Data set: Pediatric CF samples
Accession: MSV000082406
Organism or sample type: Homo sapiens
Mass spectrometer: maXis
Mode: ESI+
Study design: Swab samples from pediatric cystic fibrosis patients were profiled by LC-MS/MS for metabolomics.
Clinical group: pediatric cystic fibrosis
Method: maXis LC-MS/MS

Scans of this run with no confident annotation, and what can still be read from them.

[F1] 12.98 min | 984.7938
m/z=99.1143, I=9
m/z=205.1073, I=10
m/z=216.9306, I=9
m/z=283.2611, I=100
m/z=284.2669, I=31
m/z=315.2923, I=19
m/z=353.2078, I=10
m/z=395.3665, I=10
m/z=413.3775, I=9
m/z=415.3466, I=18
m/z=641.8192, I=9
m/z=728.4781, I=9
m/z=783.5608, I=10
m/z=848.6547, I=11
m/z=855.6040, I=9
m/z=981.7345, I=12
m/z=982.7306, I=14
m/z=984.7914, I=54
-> No formula scored well. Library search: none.

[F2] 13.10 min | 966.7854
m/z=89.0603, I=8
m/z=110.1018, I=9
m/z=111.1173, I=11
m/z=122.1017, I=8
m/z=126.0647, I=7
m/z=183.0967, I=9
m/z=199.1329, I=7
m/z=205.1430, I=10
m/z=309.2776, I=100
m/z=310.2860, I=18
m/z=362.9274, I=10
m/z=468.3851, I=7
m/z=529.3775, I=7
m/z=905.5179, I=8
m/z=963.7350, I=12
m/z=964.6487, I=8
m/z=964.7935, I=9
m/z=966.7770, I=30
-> Tentatively the lipid PA 54:4 (C57H105O8P, [M+NH4]+).
Assigned peaks: 966.7770 C57H109NO8P+ (precursor); 309.2776 C20H37O2+; 205.1430 C10H21O4+; 199.1329 C11H19O3+; 111.1173 C8H15+

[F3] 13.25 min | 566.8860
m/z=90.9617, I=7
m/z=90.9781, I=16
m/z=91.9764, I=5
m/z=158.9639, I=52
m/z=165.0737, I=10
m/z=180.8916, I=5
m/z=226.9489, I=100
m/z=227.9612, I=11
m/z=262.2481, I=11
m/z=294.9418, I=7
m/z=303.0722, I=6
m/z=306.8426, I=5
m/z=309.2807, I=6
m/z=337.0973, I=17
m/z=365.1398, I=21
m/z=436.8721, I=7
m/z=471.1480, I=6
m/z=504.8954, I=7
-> Reads as inorganic or metal-containing ion. A better scan would help confirm this.

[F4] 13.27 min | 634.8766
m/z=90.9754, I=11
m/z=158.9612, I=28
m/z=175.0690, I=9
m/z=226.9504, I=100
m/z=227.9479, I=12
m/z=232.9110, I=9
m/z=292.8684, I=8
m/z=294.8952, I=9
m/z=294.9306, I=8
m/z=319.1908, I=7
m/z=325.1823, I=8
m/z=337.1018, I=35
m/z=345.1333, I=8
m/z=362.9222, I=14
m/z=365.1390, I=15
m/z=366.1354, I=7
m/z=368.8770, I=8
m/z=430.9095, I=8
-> Reads as inorganic or metal-containing ion. A better scan would help confirm this.

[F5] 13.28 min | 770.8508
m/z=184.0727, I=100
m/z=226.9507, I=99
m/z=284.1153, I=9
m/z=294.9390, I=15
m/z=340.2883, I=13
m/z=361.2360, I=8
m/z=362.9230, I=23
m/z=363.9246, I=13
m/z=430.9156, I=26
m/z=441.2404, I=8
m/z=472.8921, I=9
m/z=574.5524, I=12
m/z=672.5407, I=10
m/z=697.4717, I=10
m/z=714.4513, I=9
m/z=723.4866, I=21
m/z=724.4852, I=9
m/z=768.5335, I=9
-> Probably not a sample metabolite as such: salt cluster ion, C11H7O18F6Na10+. A better scan would help confirm this.

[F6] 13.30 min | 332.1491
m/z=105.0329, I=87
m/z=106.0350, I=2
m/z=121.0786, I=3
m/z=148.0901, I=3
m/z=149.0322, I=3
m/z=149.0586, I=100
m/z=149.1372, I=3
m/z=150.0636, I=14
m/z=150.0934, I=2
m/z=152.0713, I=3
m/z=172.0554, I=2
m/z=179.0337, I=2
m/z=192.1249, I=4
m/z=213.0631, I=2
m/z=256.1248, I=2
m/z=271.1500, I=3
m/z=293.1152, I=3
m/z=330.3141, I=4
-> [M+NH4]+ of C18H18O5, probably Diethylene glycol dibenzoate, O=C(OCCOCCOC(=O)c1ccccc1)c1ccccc1. A better scan would help confirm this.
Structure candidates for C18H18O5 [M+NH4]+, most likely first: Diethylene glycol dibenzoate, O=C(OCCOCCOC(=O)c1ccccc1)c1ccccc1: 0.84; none of these: 0.16
Assigned peaks: 149.0586 C9H9O2+ (*CCOC(=O)c1ccccc1); 105.0329 C7H5O+ benzoyl

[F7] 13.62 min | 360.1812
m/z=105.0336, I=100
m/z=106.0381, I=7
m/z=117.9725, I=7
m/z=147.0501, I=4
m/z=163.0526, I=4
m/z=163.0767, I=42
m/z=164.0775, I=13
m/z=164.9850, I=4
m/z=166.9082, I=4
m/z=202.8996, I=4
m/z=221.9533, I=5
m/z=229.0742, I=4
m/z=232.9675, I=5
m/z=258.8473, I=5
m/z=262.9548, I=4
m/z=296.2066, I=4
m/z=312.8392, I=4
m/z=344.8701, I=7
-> Ion formula probably C20H26NO5+. A better scan would help confirm this.
Assigned peaks: 105.0336 C7H5O+

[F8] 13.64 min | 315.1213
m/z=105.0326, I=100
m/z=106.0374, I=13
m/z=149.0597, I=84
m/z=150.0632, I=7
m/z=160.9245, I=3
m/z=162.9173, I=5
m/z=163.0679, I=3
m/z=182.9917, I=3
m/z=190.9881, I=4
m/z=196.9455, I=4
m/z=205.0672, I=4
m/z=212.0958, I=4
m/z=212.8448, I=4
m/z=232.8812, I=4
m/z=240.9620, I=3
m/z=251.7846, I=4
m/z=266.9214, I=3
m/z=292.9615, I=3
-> [M+H]+ of C18H18O5; probably Diethylene glycol dibenzoate, O=C(OCCOCCOC(=O)c1ccccc1)c1ccccc1 or a near isomer.
Structure candidates for C18H18O5 [M+H]+, most likely first: Diethylene glycol dibenzoate, O=C(OCCOCCOC(=O)c1ccccc1)c1ccccc1: 0.35; none of these: 0.65
Assigned peaks: 149.0597 C9H9O2+; 105.0326 C7H5O+

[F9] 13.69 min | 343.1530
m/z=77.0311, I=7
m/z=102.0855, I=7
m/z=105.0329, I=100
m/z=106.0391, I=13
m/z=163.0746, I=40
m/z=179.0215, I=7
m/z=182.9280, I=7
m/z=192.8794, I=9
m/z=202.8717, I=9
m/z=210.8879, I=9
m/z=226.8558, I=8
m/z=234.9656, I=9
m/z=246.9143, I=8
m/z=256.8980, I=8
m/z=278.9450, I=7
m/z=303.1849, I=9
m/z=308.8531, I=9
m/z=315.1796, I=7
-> [M+H]+ of C20H22O5; probably Di(propylene glycol) dibenzoate, CC(COCC(C)OC(=O)c1ccccc1)OC(=O)c1ccccc1 or a near isomer. Likely class: Benzene and substituted derivatives.
Structure candidates for C20H22O5 [M+H]+, most likely first: Di(propylene glycol) dibenzoate, CC(COCC(C)OC(=O)c1ccccc1)OC(=O)c1ccccc1: 0.43; 3-(2-benzoyloxypropoxy)propyl benzoate, CC(COCCCOC(=O)c1ccccc1)OC(=O)c1ccccc1: 0.09; 2-(2-benzoyloxypropoxy)propyl benzoate, CC(COC(=O)c1ccccc1)OCC(C)OC(=O)c1ccccc1: 0.07; none of these: 0.41
Assigned peaks: 163.0746 C10H11O2+; 105.0329 C7H5O+
